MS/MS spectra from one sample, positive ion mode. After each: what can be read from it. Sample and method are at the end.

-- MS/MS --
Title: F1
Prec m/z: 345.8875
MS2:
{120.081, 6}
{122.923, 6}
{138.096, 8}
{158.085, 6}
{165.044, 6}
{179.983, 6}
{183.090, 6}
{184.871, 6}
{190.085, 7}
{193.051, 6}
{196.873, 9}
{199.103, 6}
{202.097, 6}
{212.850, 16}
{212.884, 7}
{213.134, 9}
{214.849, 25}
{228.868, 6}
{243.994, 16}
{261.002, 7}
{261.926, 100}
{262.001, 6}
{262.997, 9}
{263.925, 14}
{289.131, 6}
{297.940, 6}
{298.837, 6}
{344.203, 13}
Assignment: Fragments with one fitting formula: 120.081 C8H10N+. Elutes at 0.3 min.

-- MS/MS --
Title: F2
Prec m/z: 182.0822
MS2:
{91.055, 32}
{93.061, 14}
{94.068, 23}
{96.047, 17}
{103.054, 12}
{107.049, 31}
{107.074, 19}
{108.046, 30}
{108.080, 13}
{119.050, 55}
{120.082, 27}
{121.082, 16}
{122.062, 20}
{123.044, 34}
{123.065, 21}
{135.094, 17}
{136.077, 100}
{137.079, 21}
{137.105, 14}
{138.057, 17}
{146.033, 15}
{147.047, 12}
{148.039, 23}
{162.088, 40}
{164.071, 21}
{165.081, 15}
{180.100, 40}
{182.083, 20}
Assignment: Neutral losses: CH2O2 to 136.077, C2H4O2 to 122.062. Fragments with one fitting formula: 136.077 C8H10NO+, 120.082 C8H10N+, 108.080 C7H10N+, 103.054 C8H7+, 91.055 C7H7+. Elutes at 0.4 min.

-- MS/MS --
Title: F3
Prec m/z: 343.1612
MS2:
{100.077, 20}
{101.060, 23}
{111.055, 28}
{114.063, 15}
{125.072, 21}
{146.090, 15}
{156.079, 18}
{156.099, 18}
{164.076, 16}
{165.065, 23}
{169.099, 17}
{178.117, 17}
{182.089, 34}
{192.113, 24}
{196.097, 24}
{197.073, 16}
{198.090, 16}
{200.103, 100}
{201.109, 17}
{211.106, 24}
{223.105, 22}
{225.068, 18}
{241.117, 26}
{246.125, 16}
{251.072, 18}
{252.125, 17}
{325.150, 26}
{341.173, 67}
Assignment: Neutral losses: H2O to 325.150. Fragments with one fitting formula: 125.072 C6H9N2O+, 111.055 C5H7N2O+, 101.060 C5H9O2+. Elutes at 0.7 min.

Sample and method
Organism: Homo sapiens
Instrument: maXis
Method: aqueous extract, maXis
Material: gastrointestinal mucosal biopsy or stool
Dataset: Human dataset
